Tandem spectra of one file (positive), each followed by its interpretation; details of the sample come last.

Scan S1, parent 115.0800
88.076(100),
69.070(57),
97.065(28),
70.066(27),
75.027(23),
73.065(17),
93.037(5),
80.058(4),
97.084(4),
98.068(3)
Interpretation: Not annotated. Retention 429 s.

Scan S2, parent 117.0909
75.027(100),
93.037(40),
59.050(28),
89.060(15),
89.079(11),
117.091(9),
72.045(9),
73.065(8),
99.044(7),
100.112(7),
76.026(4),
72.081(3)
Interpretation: C6H13O2+; most likely C6H12O2 as [M+H]+. No structure assigned. Much of the strong signal is not assigned to this ion. Retention 446 s.

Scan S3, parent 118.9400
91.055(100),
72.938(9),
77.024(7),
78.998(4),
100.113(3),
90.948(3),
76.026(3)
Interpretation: Unassigned. Retention 432 s.

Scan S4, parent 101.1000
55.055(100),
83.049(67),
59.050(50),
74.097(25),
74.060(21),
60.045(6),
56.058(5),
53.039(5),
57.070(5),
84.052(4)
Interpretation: Not annotated. Retention 432 s.

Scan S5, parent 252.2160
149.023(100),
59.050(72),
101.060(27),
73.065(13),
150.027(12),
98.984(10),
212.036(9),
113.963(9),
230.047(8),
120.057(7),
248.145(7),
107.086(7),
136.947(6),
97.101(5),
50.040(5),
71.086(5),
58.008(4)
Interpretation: Unassigned. Retention 439 s.

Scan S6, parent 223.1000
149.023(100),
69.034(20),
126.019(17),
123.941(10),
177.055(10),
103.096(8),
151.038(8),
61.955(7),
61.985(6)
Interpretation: Unassigned. Retention 432 s.

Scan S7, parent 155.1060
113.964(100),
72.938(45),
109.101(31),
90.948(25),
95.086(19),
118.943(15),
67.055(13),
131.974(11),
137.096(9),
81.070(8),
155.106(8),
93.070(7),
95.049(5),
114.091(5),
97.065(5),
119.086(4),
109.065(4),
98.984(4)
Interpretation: C9H15O2+; most likely C9H14O2 as [M+H]+. No structure assigned. Much of the strong signal is not assigned to this ion. Retention 429 s.

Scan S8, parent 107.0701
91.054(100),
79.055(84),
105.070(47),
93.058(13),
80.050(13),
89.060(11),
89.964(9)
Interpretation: The ion is C4H11O3+. This scan alone may not settle the call. Much of the strong signal is not assigned to this ion. Retention 431 s.

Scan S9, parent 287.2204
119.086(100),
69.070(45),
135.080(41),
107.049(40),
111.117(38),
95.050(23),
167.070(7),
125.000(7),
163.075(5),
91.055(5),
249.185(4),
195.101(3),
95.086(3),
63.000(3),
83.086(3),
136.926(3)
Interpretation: Likely 2,2,4-Trimethyl-1,3-pentadienol diisobutyrate, CC(C)C(=O)OCC(C)(C)C(OC(=O)C(C)C)C(C)C (C16H30O4, [M+H]+). (p = 0.80). Retention 447 s.
Possible structures for C16H30O4 [M+H]+ (probability): 2,2,4-Trimethyl-1,3-pentadienol diisobutyrate, CC(C)C(=O)OCC(C)(C)C(OC(=O)C(C)C)C(C)C, p=80%; other, p=20%
Peak assignments: 69.070: C5H9+; 91.055: C7H7+; 95.050: C6H7O+; 107.049: C7H7O+; 111.117: C8H15+; 119.086: C9H11+; 135.080: C9H11O+

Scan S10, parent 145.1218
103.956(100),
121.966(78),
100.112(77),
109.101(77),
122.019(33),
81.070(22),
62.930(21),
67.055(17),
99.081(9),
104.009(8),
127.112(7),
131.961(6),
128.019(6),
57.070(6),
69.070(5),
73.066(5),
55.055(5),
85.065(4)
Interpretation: C8H17O2+; most likely C8H16O2 as [M+H]+. No structure assigned. Much of the strong signal is not assigned to this ion. Retention 446 s.

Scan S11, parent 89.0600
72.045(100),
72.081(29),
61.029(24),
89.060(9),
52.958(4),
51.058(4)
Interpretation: Neutral losses: C2H4 to 61.029. Small ions: 61.029 C2H5O2+. Retention 437 s.

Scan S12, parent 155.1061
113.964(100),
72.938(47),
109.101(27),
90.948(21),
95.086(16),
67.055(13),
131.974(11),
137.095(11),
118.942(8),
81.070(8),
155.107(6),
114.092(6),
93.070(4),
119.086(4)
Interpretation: C9H15O2+; most likely C9H14O2 as [M+H]+. No structure assigned. Much of the strong signal is not assigned to this ion. Retention 440 s.

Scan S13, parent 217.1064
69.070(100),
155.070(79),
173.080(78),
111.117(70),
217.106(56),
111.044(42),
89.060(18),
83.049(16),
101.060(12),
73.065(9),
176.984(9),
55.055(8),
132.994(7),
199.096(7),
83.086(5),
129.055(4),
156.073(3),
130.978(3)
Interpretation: C10H17O5+; most likely C10H16O5 as [M+H]+. No structure assigned. (p = 0.88). Retention 439 s.
Possible structures (probability): Lactone G (AA-DEG), O=C1CCCCC(=O)OCCOCCO1 as [M+H]+, p=30%; bis(2-hydroxyethyl) hexanedioate, O=C(CCCCC(=O)OCCO)OCCO as [M+H-H2O]+, p=10%; 6-[2-(2-hydroxyethoxy)ethoxy]-6-oxohexanoic acid, O=C(O)CCCCC(=O)OCCOCCO as [M+H-H2O]+, p=3%; other, p=57%
Peak assignments: 55.055: C4H7+; 69.070: C5H9+; 73.065: C4H9O+; 83.049: C5H7O+; 83.086: C6H11+; 89.060: C4H9O2+; 101.060: C5H9O2+; 111.044: C6H7O2+; 111.117: C8H15+; 155.070: C8H11O3+ (loss of C2H6O2); 173.080: C8H13O4+ (loss of C2H4O); 199.096: C10H15O4+ (loss of H2O); 217.106: C10H17O5+ (precursor)

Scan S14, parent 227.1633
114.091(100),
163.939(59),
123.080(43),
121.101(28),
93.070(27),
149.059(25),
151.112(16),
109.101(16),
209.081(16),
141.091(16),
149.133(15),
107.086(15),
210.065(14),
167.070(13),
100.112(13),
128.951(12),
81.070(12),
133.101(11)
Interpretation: C13H23O3+; most likely C13H22O3 as [M+H]+. No structure assigned. Retention 447 s.

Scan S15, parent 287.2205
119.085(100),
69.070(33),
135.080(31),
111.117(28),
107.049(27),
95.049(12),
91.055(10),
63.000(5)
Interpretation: Likely 2,2,4-Trimethyl-1,3-pentadienol diisobutyrate, CC(C)C(=O)OCC(C)(C)C(OC(=O)C(C)C)C(C)C (C16H30O4, [M+H]+). (p = 0.81). Retention 436 s.
Possible structures for C16H30O4 [M+H]+ (probability): 2,2,4-Trimethyl-1,3-pentadienol diisobutyrate, CC(C)C(=O)OCC(C)(C)C(OC(=O)C(C)C)C(C)C, p=81%; other, p=19%
Peak assignments: 69.070: C5H9+; 91.055: C7H7+; 95.049: C6H7O+; 107.049: C7H7O+; 111.117: C8H15+; 119.085: C9H11+; 135.080: C9H11O+

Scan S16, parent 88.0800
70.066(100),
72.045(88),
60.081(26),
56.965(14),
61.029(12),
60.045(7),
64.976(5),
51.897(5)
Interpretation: Not annotated. Retention 430 s.

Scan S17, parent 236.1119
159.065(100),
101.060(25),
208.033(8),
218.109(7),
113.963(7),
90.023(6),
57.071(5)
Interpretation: Likely triacetin, CC(=O)OCC(COC(C)=O)OC(C)=O (C9H14O6, [M+NH4]+). (p = 0.72). Retention 439 s.
Possible structures for C9H14O6 [M+NH4]+ (probability): triacetin, CC(=O)OCC(COC(C)=O)OC(C)=O, p=72%; 1,1-diacetyloxypropan-2-yl acetate, CC(=O)OC(C)C(OC(C)=O)OC(C)=O, p=6%; other, p=22%
Peak assignments: 57.071: C4H9+; 101.060: C5H9O2+; 159.065: C7H11O4+ (loss of C2H7NO2)

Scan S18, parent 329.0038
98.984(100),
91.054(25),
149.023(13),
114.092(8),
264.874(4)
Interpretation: Tentative formulas, best first: C12H10O9P+, score 0.67. Under C12H10O9P+: assigned ions: 149.023 C8H5O3+, 98.984 H4O4P+, 91.054 C7H7+. Retention 449 s.

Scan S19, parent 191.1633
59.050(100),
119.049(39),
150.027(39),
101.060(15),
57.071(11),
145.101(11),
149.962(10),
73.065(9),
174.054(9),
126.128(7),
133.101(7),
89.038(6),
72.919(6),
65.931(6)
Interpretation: Ion formula probably C10H23O3+. (p = 0.52). Retention 445 s.
Possible structures for C10H22O3 [M+H]+ (probability): 1-(1-butoxypropan-2-yloxy)propan-2-ol, CCCCOCC(C)OCC(C)O, p=27%; other, p=73%
Peak assignments: 57.071: C4H9+; 59.050: C3H7O+; 73.065: C4H9O+; 101.060: C5H9O2+ (loss of C5H14O)

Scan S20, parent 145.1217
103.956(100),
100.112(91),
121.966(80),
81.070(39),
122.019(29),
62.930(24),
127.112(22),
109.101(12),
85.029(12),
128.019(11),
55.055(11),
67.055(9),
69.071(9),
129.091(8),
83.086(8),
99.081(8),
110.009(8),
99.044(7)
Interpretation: C8H17O2+; most likely C8H16O2 as [M+H]+. No structure assigned. Much of the strong signal is not assigned to this ion. Retention 436 s.

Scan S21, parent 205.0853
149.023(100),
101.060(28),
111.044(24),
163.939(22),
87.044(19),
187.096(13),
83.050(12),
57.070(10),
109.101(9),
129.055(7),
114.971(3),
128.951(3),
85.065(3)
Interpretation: Tentatively Monobutyl phthalate, CCCCOC(=O)c1ccccc1C(=O)O (C12H14O4, [M+H-H2O]+). (p = 0.60). Retention 446 s.
Possible structures for C12H14O4 [M+H-H2O]+ (probability): Monobutyl phthalate, CCCCOC(=O)c1ccccc1C(=O)O, p=60%; other, p=40%
Peak assignments: 57.070: C4H9+; 83.050: C5H7O+; 87.044: C4H7O2+; 101.060: C5H9O2+; 111.044: C6H7O2+ (loss of C6H6O); 129.055: C6H9O3+ (loss of C6H4); 149.023: C8H5O3+ (loss of C4H8)

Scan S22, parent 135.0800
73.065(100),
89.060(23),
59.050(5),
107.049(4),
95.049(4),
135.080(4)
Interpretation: The ion is C9H11O+. Retention 432 s.

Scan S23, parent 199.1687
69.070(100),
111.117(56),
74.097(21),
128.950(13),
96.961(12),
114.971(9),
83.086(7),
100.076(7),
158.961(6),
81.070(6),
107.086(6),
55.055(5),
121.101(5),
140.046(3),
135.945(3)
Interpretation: C12H23O2+; most likely C12H22O2 as [M+H]+. No structure assigned. (p = 0.89). Retention 438 s.
Peak assignments: 55.055: C4H7+; 69.070: C5H9+; 81.070: C6H9+; 83.086: C6H11+; 107.086: C8H11+ (loss of C4H12O2); 111.117: C8H15+ (loss of C4H8O2); 121.101: C9H13+ (loss of C3H10O2)

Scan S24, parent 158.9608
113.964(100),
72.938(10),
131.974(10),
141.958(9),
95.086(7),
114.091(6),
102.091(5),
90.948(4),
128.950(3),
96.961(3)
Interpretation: Reads as inorganic or metal-containing ion. (p = 0.80). Retention 445 s.

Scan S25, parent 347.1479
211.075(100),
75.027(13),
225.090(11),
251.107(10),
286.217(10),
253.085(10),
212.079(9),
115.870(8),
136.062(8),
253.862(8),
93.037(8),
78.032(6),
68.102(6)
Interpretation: Ion formula probably C19H23O6+. (p = 0.75). Retention 438 s.
Peak assignments: 211.075: C14H11O2+; 225.090: C15H13O2+; 251.107: C17H15O2+ (loss of C2H8O4); 253.085: C16H13O3+ (loss of C3H10O3)

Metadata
The study covers: Bacteria, Fungi
Mass spectrometer: Q Exactive Plus
Sample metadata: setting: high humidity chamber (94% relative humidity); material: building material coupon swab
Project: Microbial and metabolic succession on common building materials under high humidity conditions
Tags: metabolomics, built environment
Repository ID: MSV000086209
